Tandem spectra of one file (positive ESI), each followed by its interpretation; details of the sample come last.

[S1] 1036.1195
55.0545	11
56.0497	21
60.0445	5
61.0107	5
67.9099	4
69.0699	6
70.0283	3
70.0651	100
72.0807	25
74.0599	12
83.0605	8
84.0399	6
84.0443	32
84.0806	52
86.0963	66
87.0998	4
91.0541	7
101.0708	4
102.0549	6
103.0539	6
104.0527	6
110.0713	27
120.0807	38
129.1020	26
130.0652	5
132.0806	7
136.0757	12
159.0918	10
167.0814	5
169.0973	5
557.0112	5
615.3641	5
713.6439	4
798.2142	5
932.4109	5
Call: Small ions: 159.0918 C10H11N2+, 136.0757 C8H10NO+, 132.0806 C9H10N+, 130.0652 C9H8N+, 129.1020 C6H13N2O+, 120.0807 C8H10N+, 110.0713 C5H8N3+, 103.0539 C8H7+, 102.0549 C4H8NO2+, 91.0541 C7H7+, 86.0963 C5H12N+, 84.0806 C5H10N+, 84.0443 C4H6NO+, 83.0605 C4H7N2+, 74.0599 C3H8NO+, 72.0807 C4H10N+, 70.0651 C4H8N+, 69.0699 C5H9+, 56.0497 C3H6N+, 55.0545 C4H7+. Possible markers: 120.0807 (phenylalanine immonium), 110.0713 (histidine immonium), 86.0963 (leucine or isoleucine immonium). Eluted at 5.1 min.

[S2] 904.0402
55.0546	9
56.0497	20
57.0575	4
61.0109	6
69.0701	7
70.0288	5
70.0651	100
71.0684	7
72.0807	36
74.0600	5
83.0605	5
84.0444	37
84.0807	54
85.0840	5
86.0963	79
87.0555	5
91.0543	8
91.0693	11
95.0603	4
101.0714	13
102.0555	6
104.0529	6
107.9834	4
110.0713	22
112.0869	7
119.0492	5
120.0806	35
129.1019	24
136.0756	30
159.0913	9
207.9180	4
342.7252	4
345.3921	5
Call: Small ions: 159.0913 C10H11N2+, 136.0756 C8H10NO+, 129.1019 C6H13N2O+, 120.0806 C8H10N+, 112.0869 C5H10N3+, 110.0713 C5H8N3+, 91.0543 C7H7+, 87.0555 C3H7N2O+, 86.0963 C5H12N+, 84.0807 C5H10N+, 84.0444 C4H6NO+, 83.0605 C4H7N2+, 74.0600 C3H8NO+, 72.0807 C4H10N+, 70.0651 C4H8N+, 70.0288 C3H4NO+, 69.0701 C5H9+, 56.0497 C3H6N+, 55.0546 C4H7+. Possible markers: 136.0756 (tyrosine immonium), 120.0806 (phenylalanine immonium), 110.0713 (histidine immonium). Eluted at 5.1 min.

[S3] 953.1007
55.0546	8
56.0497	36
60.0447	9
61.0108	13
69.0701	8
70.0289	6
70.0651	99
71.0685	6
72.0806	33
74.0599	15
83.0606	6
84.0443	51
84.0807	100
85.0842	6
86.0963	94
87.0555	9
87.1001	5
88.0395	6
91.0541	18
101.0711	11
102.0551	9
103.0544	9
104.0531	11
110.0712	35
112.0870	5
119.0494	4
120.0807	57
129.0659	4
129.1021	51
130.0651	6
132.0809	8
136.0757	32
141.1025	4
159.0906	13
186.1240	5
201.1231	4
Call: Small ions: 136.0757 C8H10NO+, 132.0809 C9H10N+, 130.0651 C9H8N+, 129.1021 C6H13N2O+, 120.0807 C8H10N+, 112.0870 C5H10N3+, 110.0712 C5H8N3+, 103.0544 C8H7+, 102.0551 C4H8NO2+, 101.0711 C4H9N2O+, 91.0541 C7H7+, 88.0395 C3H6NO2+, 87.0555 C3H7N2O+, 86.0963 C5H12N+, 84.0807 C5H10N+, 84.0443 C4H6NO+, 83.0606 C4H7N2+, 74.0599 C3H8NO+, 72.0806 C4H10N+, 70.0651 C4H8N+, 70.0289 C3H4NO+, 69.0701 C5H9+, 60.0447 C2H6NO+, 56.0497 C3H6N+, 55.0546 C4H7+. Possible markers: 136.0757 (tyrosine immonium), 120.0807 (phenylalanine immonium), 110.0712 (histidine immonium). Eluted at 5.1 min.

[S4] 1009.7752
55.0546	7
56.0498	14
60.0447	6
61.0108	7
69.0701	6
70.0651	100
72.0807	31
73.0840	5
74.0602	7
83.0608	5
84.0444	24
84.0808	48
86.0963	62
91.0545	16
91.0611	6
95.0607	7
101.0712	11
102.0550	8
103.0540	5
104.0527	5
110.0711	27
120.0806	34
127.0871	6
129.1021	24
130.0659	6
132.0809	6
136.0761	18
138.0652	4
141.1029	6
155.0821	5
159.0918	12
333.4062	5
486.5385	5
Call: Small ions: 159.0918 C10H11N2+, 132.0809 C9H10N+, 129.1021 C6H13N2O+, 120.0806 C8H10N+, 110.0711 C5H8N3+, 102.0550 C4H8NO2+, 101.0712 C4H9N2O+, 95.0607 C5H7N2+, 91.0545 C7H7+, 86.0963 C5H12N+, 84.0808 C5H10N+, 84.0444 C4H6NO+, 74.0602 C3H8NO+, 72.0807 C4H10N+, 70.0651 C4H8N+, 69.0701 C5H9+, 60.0447 C2H6NO+, 56.0498 C3H6N+, 55.0546 C4H7+. Possible markers: 120.0806 (phenylalanine immonium), 110.0711 (histidine immonium), 91.0545 (benzyl or tropylium). Eluted at 5.1 min.

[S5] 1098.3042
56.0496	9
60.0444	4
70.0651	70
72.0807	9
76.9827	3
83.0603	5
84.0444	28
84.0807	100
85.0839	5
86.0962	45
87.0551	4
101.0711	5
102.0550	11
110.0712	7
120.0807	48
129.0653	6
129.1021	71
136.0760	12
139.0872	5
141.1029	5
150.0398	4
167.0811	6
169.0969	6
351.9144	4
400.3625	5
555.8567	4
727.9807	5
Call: Small ions: 169.0969 C8H13N2O2+, 167.0811 C8H11N2O2+, 136.0760 C8H10NO+, 129.1021 C6H13N2O+, 129.0653 C5H9N2O2+, 120.0807 C8H10N+, 110.0712 C5H8N3+, 102.0550 C4H8NO2+, 101.0711 C4H9N2O+, 86.0962 C5H12N+, 84.0807 C5H10N+, 84.0444 C4H6NO+, 83.0603 C4H7N2+, 72.0807 C4H10N+, 70.0651 C4H8N+, 56.0496 C3H6N+. Possible markers: 120.0807 (phenylalanine immonium), 86.0962 (leucine or isoleucine immonium), 84.0807 (lysine or pipecolate immonium). Eluted at 5.1 min.

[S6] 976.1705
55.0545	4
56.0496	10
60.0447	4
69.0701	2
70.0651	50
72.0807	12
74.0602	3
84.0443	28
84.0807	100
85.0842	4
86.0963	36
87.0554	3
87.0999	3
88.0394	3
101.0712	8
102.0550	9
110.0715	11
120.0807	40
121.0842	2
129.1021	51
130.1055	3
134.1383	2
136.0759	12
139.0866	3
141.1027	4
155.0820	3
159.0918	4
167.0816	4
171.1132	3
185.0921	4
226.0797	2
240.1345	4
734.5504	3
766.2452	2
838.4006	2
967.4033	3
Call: Small ions: 136.0759 C8H10NO+, 129.1021 C6H13N2O+, 120.0807 C8H10N+, 110.0715 C5H8N3+, 102.0550 C4H8NO2+, 101.0712 C4H9N2O+, 86.0963 C5H12N+, 84.0807 C5H10N+, 84.0443 C4H6NO+, 72.0807 C4H10N+, 70.0651 C4H8N+, 56.0496 C3H6N+. Possible markers: 120.0807 (phenylalanine immonium), 86.0963 (leucine or isoleucine immonium), 84.0807 (lysine or pipecolate immonium). Eluted at 5.1 min.

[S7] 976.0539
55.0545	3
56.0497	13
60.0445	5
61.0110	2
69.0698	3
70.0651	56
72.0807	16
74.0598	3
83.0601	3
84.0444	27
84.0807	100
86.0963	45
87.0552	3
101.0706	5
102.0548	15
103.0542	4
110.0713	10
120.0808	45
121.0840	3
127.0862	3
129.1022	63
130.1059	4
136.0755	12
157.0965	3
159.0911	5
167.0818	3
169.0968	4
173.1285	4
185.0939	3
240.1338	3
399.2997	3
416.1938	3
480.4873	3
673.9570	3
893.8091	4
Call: Small ions: 136.0755 C8H10NO+, 129.1022 C6H13N2O+, 120.0808 C8H10N+, 110.0713 C5H8N3+, 102.0548 C4H8NO2+, 101.0706 C4H9N2O+, 86.0963 C5H12N+, 84.0807 C5H10N+, 84.0444 C4H6NO+, 72.0807 C4H10N+, 70.0651 C4H8N+, 60.0445 C2H6NO+, 56.0497 C3H6N+. Possible markers: 120.0808 (phenylalanine immonium), 86.0963 (leucine or isoleucine immonium), 84.0807 (lysine or pipecolate immonium). Eluted at 5.1 min.

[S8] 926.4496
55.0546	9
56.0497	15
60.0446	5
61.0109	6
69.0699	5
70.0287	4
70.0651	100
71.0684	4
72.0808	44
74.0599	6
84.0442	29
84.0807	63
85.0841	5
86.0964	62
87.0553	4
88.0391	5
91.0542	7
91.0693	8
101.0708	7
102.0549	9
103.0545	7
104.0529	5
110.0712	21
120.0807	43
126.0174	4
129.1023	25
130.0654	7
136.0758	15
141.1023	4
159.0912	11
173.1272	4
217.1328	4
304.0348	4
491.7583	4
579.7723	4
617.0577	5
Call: Small ions: 159.0912 C10H11N2+, 136.0758 C8H10NO+, 130.0654 C9H8N+, 129.1023 C6H13N2O+, 120.0807 C8H10N+, 110.0712 C5H8N3+, 103.0545 C8H7+, 102.0549 C4H8NO2+, 101.0708 C4H9N2O+, 91.0542 C7H7+, 88.0391 C3H6NO2+, 86.0964 C5H12N+, 84.0807 C5H10N+, 84.0442 C4H6NO+, 74.0599 C3H8NO+, 72.0808 C4H10N+, 70.0651 C4H8N+, 69.0699 C5H9+, 60.0446 C2H6NO+, 56.0497 C3H6N+, 55.0546 C4H7+. Possible markers: 120.0807 (phenylalanine immonium), 110.0712 (histidine immonium), 86.0964 (leucine or isoleucine immonium). Eluted at 5.1 min.

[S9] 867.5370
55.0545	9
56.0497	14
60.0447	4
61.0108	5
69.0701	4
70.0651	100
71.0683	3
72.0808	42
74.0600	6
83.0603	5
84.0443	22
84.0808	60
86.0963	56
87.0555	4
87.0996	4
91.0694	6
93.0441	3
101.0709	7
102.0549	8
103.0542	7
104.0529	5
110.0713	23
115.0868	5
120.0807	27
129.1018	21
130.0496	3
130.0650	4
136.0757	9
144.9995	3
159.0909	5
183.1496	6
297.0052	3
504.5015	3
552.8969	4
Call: Small ions: 136.0757 C8H10NO+, 129.1018 C6H13N2O+, 120.0807 C8H10N+, 110.0713 C5H8N3+, 103.0542 C8H7+, 102.0549 C4H8NO2+, 101.0709 C4H9N2O+, 86.0963 C5H12N+, 84.0808 C5H10N+, 84.0443 C4H6NO+, 74.0600 C3H8NO+, 72.0808 C4H10N+, 70.0651 C4H8N+, 56.0497 C3H6N+, 55.0545 C4H7+. Possible markers: 120.0807 (phenylalanine immonium), 110.0713 (histidine immonium), 86.0963 (leucine or isoleucine immonium). Eluted at 5.1 min.

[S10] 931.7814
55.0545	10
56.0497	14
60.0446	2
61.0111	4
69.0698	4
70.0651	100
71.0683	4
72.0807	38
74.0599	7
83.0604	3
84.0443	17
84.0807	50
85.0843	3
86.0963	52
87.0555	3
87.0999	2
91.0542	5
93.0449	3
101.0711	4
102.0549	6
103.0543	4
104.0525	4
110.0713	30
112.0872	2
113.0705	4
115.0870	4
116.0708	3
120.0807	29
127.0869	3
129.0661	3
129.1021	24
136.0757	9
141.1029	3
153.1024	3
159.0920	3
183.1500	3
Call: Small ions: 136.0757 C8H10NO+, 129.1021 C6H13N2O+, 120.0807 C8H10N+, 110.0713 C5H8N3+, 102.0549 C4H8NO2+, 86.0963 C5H12N+, 84.0807 C5H10N+, 84.0443 C4H6NO+, 74.0599 C3H8NO+, 72.0807 C4H10N+, 70.0651 C4H8N+, 56.0497 C3H6N+, 55.0545 C4H7+. Possible markers: 120.0807 (phenylalanine immonium), 110.0713 (histidine immonium), 86.0963 (leucine or isoleucine immonium). Eluted at 5.2 min.

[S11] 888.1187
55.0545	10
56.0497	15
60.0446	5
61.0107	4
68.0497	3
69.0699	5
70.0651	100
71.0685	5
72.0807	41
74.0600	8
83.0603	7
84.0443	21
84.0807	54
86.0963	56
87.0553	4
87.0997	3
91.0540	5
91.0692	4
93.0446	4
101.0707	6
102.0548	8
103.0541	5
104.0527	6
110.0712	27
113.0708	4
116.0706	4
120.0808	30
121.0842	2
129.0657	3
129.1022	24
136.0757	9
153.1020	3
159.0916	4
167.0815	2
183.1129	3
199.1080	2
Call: Small ions: 136.0757 C8H10NO+, 129.1022 C6H13N2O+, 120.0808 C8H10N+, 110.0712 C5H8N3+, 102.0548 C4H8NO2+, 101.0707 C4H9N2O+, 86.0963 C5H12N+, 84.0807 C5H10N+, 84.0443 C4H6NO+, 83.0603 C4H7N2+, 74.0600 C3H8NO+, 72.0807 C4H10N+, 70.0651 C4H8N+, 69.0699 C5H9+, 56.0497 C3H6N+, 55.0545 C4H7+. Possible markers: 120.0808 (phenylalanine immonium), 110.0712 (histidine immonium), 86.0963 (leucine or isoleucine immonium). Eluted at 5.2 min.

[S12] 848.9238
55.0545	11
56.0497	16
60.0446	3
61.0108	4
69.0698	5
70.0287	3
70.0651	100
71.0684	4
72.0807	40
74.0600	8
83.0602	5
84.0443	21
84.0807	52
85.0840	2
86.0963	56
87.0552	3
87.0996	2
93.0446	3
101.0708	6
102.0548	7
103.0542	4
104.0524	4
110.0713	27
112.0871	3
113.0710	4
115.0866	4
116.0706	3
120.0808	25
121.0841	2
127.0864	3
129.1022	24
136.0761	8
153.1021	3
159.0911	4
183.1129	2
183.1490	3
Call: Small ions: 136.0761 C8H10NO+, 129.1022 C6H13N2O+, 120.0808 C8H10N+, 110.0713 C5H8N3+, 102.0548 C4H8NO2+, 101.0708 C4H9N2O+, 86.0963 C5H12N+, 84.0807 C5H10N+, 84.0443 C4H6NO+, 83.0602 C4H7N2+, 74.0600 C3H8NO+, 72.0807 C4H10N+, 70.0651 C4H8N+, 69.0698 C5H9+, 56.0497 C3H6N+, 55.0545 C4H7+. Possible markers: 120.0808 (phenylalanine immonium), 110.0713 (histidine immonium), 86.0963 (leucine or isoleucine immonium). Eluted at 5.2 min.

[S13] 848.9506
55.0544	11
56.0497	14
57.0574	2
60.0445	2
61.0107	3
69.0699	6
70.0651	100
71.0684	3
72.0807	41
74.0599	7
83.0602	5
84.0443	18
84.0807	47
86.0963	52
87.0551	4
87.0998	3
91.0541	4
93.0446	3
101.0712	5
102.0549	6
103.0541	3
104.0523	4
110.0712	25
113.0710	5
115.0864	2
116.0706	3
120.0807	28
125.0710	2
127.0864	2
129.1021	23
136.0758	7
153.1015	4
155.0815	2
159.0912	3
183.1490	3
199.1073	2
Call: Small ions: 136.0758 C8H10NO+, 129.1021 C6H13N2O+, 120.0807 C8H10N+, 110.0712 C5H8N3+, 102.0549 C4H8NO2+, 101.0712 C4H9N2O+, 86.0963 C5H12N+, 84.0807 C5H10N+, 84.0443 C4H6NO+, 74.0599 C3H8NO+, 72.0807 C4H10N+, 70.0651 C4H8N+, 69.0699 C5H9+, 56.0497 C3H6N+, 55.0544 C4H7+. Possible markers: 120.0807 (phenylalanine immonium), 110.0712 (histidine immonium), 86.0963 (leucine or isoleucine immonium). Eluted at 5.2 min.

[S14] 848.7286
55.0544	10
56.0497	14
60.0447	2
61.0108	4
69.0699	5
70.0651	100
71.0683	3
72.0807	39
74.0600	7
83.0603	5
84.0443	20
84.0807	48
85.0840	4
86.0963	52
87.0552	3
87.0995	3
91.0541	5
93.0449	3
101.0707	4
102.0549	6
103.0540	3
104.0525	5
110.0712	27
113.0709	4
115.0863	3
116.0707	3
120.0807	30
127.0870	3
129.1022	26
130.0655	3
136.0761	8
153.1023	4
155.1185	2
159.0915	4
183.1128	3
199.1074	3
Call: Small ions: 129.1022 C6H13N2O+, 120.0807 C8H10N+, 110.0712 C5H8N3+, 102.0549 C4H8NO2+, 91.0541 C7H7+, 86.0963 C5H12N+, 84.0807 C5H10N+, 84.0443 C4H6NO+, 74.0600 C3H8NO+, 72.0807 C4H10N+, 70.0651 C4H8N+, 69.0699 C5H9+, 56.0497 C3H6N+, 55.0544 C4H7+. Possible markers: 120.0807 (phenylalanine immonium), 110.0712 (histidine immonium), 86.0963 (leucine or isoleucine immonium). Eluted at 5.2 min.

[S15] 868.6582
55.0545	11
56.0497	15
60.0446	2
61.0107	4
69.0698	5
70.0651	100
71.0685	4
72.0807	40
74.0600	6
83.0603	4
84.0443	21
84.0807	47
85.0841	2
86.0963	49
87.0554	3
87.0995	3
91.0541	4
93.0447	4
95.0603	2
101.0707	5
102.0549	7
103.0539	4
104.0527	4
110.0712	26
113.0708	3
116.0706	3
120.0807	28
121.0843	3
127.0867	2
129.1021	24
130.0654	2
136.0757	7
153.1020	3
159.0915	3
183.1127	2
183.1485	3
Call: Small ions: 136.0757 C8H10NO+, 129.1021 C6H13N2O+, 120.0807 C8H10N+, 110.0712 C5H8N3+, 102.0549 C4H8NO2+, 101.0707 C4H9N2O+, 86.0963 C5H12N+, 84.0807 C5H10N+, 84.0443 C4H6NO+, 74.0600 C3H8NO+, 72.0807 C4H10N+, 70.0651 C4H8N+, 69.0698 C5H9+, 56.0497 C3H6N+, 55.0545 C4H7+. Possible markers: 120.0807 (phenylalanine immonium), 110.0712 (histidine immonium), 86.0963 (leucine or isoleucine immonium). Eluted at 5.2 min.

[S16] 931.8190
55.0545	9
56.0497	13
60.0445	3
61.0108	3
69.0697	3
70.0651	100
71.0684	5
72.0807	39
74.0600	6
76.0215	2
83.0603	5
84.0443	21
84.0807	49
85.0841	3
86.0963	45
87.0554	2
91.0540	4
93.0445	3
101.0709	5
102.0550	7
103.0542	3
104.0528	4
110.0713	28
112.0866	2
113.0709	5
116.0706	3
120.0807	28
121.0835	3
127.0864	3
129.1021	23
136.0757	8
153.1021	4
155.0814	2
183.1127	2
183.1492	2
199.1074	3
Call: Small ions: 136.0757 C8H10NO+, 129.1021 C6H13N2O+, 120.0807 C8H10N+, 110.0713 C5H8N3+, 102.0550 C4H8NO2+, 101.0709 C4H9N2O+, 86.0963 C5H12N+, 84.0807 C5H10N+, 84.0443 C4H6NO+, 74.0600 C3H8NO+, 72.0807 C4H10N+, 70.0651 C4H8N+, 56.0497 C3H6N+, 55.0545 C4H7+. Possible markers: 120.0807 (phenylalanine immonium), 110.0713 (histidine immonium), 86.0963 (leucine or isoleucine immonium). Eluted at 5.2 min.

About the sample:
Sample origin: Mus musculus
Acquired on: Q Exactive
Study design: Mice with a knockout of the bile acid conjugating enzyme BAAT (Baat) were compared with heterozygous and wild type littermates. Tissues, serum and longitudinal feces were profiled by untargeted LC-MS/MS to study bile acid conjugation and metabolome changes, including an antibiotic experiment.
Extract: 70% methanol
Genotype: wild type
Material: feces
Data set: BAAT knockout mouse metabolome
